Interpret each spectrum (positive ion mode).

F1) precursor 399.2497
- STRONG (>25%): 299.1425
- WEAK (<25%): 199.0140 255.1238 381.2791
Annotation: Composition C18H40O7P+; not identified further. A better scan would help confirm this. Some main peaks are unassigned, so the spectrum may be mixed. RT 4577 s.

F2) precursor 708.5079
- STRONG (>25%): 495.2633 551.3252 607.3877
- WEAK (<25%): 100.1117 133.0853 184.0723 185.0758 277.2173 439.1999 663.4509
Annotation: Mass differences fit C2H7N to 663.4509. Fragments with one fitting formula: 133.0853 C6H13O3+, 100.1117 C6H14N+. RT 4570 s.

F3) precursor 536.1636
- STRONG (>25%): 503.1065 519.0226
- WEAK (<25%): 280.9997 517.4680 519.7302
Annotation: Reads as siloxane background ion. A better scan would help confirm this. RT 4570 s.

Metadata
Organism or sample type: Mus musculus
MS platform: LTQ Orbitrap Velos
Preparation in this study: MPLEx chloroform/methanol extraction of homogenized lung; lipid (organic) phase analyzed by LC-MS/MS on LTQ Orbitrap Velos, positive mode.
Run details: time: 4 days; material: lung; method: lipidomics LC-MS/MS positive mode, LTQ Orbitrap Velos
Study: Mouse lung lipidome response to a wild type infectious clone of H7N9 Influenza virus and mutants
